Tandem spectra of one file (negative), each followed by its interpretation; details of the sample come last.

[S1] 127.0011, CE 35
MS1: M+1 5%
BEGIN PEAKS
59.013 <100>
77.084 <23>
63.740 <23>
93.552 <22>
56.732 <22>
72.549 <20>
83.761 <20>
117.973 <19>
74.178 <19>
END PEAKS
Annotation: Best ion formula, uncertain: C3H4NaO4-. Another ion of the same compound would help confirm this. Some main peaks are unassigned, so the spectrum may be mixed. Observed at 11.3 min.

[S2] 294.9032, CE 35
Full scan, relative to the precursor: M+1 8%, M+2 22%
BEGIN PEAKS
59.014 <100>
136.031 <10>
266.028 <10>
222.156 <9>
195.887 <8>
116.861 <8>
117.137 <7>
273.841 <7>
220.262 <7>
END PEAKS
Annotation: Probably not a sample metabolite as such: salt cluster ion, C4H6O8ClK2-. A better scan would help confirm this. Observed at 11.3 min.

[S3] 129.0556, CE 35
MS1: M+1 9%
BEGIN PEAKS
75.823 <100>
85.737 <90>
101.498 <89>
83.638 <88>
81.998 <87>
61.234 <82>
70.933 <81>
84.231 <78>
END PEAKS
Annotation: Best ion formula, uncertain: C6H9O3-. A better scan would help confirm this. Some main peaks are unassigned, so the spectrum may be mixed. Observed at 11.3 min.

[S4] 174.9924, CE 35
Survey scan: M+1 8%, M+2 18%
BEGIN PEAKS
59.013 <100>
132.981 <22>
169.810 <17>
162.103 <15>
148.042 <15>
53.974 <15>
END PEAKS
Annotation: Mass differences fit C2H2O to 132.981. Observed at 11.3 min.

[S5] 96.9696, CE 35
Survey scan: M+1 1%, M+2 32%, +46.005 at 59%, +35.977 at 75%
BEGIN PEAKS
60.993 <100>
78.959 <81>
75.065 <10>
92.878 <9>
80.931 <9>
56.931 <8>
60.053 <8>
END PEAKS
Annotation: Likely formula CH3ClO3 ([M-H]-, ion CH2ClO3-). A better scan would help confirm this. Observed at 11.3 min.
Structure candidates, most likely first: chloromethanetriol, OC(O)(O)Cl as [M-H]-: 0.28; Carbonic acid, O=C(O)O as [M+Cl]-: 0.04; something else: 0.68
Fragment ions: m/z 78.959 CClO2- (H2O lost); m/z 60.993 CHO3- (HCl lost)

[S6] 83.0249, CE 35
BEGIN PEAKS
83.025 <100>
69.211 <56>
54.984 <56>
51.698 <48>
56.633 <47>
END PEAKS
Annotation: The ion is C3H3N2O-. A better scan would help confirm this. Some main peaks are unassigned, so the spectrum may be mixed. Observed at 11.3 min.

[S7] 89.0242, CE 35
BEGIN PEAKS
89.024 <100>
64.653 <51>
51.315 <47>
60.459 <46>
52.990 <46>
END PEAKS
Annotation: Best ion formula, uncertain: C3H5O3-. A better scan would help confirm this. Some main peaks are unassigned, so the spectrum may be mixed. Observed at 11.3 min.

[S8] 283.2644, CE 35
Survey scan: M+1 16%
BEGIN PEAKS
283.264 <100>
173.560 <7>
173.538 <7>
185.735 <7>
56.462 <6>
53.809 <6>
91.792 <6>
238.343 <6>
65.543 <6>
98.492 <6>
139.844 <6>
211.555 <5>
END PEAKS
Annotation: The ion is C18H35O2-. A better scan would help confirm this. Observed at 11.3 min.

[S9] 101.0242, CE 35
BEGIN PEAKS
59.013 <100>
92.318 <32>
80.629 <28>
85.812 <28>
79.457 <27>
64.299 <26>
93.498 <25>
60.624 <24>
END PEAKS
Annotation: The ion is C4H5O3-. A better scan would help confirm this. Some main peaks are unassigned, so the spectrum may be mixed. Observed at 11.3 min.

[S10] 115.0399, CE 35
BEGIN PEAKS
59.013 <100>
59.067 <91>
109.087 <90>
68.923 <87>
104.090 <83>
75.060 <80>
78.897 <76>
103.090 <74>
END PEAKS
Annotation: The ion is C5H7O3-. A better scan would help confirm this. Some main peaks are unassigned, so the spectrum may be mixed. The spectrum may be mixed. Observed at 11.4 min.

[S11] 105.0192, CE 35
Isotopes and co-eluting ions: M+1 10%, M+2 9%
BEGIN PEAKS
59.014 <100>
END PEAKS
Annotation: The ion is C3H5O4-. A better scan would help confirm this. Observed at 11.4 min.
Fragment ions: m/z 59.014 C2H3O2- (CH2O2 lost)

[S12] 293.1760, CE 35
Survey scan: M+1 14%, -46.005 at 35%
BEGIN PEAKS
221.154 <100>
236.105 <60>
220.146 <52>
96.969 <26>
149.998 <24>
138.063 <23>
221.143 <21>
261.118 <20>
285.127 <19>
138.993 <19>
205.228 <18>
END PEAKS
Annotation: The ion is C17H25O4-. A better scan would help confirm this. Observed at 11.4 min.
Fragment ions: m/z 236.105 C13H16O4-•; m/z 221.154 C14H21O2- (C3H4O2 lost); m/z 220.146 C14H20O2-•

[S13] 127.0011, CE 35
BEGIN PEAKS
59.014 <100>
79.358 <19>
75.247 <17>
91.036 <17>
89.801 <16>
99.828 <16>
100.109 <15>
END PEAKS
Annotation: Likely formula C3H6O4 ([M+Na-2H]-, ion C3H4NaO4-). Another ion of the same compound would help confirm this. Observed at 11.4 min.
Fragment ions: m/z 59.014 C2H3O2- (CHNaO2 lost)

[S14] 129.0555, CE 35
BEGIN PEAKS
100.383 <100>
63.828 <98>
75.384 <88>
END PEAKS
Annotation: The ion is C6H9O3-. A better scan would help confirm this. Some main peaks are unassigned, so the spectrum may be mixed. Observed at 11.4 min.

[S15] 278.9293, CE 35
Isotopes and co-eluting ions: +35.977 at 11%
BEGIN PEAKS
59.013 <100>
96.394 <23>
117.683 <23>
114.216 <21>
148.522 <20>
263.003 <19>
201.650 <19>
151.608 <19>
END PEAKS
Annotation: Probably not a sample metabolite as such: salt cluster ion, C4H6O8ClNaK-. A better scan would help confirm this. Observed at 11.4 min.

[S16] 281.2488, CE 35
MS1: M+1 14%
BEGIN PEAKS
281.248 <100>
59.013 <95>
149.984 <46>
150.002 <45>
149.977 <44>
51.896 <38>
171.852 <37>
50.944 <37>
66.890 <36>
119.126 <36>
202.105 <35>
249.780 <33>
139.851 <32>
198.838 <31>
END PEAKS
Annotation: Best ion formula, uncertain: C18H33O2-. A better scan would help confirm this. Some main peaks are unassigned, so the spectrum may be mixed. Observed at 11.4 min.

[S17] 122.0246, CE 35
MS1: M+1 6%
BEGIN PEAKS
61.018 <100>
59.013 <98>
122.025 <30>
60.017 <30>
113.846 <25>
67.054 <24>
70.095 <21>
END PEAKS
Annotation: The ion is C6H4NO2-. A better scan would help confirm this. Observed at 11.4 min.

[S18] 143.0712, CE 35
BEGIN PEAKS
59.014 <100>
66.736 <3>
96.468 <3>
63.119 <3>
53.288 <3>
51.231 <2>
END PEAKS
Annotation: Likely formula C7H12O3 ([M-H]-, ion C7H11O3-). A better scan would help confirm this. The spectrum may be mixed. Observed at 11.4 min.
Fragment ions: m/z 59.014 C2H3O2- (C5H8O lost)

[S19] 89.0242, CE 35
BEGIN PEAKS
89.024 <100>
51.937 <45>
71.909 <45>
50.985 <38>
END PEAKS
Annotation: Best ion formula, uncertain: C3H5O3-. A better scan would help confirm this. Observed at 11.4 min.

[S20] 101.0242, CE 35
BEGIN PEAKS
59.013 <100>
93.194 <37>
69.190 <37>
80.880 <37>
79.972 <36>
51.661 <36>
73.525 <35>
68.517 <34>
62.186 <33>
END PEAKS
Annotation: The ion is C4H5O3-. A better scan would help confirm this. Some main peaks are unassigned, so the spectrum may be mixed. Observed at 11.4 min.

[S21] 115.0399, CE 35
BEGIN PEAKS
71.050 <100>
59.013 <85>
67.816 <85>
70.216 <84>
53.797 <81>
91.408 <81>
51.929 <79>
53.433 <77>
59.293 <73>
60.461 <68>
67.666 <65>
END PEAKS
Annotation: Best ion formula, uncertain: C5H7O3-. Some main peaks are unassigned, so the spectrum may be mixed. The spectrum may be mixed. Observed at 11.4 min.

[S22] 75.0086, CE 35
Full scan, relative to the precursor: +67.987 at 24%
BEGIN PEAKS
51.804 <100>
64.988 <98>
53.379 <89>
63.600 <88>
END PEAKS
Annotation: The ion is C2H3O3-. Possibly formed in the source. Some main peaks are unassigned, so the spectrum may be mixed. Observed at 11.4 min.

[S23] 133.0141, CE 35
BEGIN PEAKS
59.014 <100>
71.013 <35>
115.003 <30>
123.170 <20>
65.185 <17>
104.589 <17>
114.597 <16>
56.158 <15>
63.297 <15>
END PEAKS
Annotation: The ion is C4H5O5-. The spectrum may be mixed. Observed at 11.4 min.
Fragment ions: m/z 115.003 C4H3O4- (H2O lost); m/z 71.013 C3H3O2- (CH2O3 lost); m/z 59.014 C2H3O2- (C2H2O3 lost)

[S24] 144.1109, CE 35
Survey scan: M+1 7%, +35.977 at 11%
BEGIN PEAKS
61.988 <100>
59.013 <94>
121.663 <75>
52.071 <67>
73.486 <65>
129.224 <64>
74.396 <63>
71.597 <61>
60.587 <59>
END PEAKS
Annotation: Best ion formula, uncertain: C8H15O2-. What was isolated is the M+1 isotope of that ion. Observed at 11.5 min.

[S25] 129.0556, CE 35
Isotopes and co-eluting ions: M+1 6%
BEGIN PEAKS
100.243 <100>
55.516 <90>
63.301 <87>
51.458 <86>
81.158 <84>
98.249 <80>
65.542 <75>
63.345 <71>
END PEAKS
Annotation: Best ion formula, uncertain: C6H9O3-. A better scan would help confirm this. Some main peaks are unassigned, so the spectrum may be mixed. Observed at 11.5 min.

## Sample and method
Sample origin: Vibrio cholerae
MS platform: Thermo Fusion Orbitrap
Method: hilic neg
Material: bacterial cells
Strain: N16961 background
Sample: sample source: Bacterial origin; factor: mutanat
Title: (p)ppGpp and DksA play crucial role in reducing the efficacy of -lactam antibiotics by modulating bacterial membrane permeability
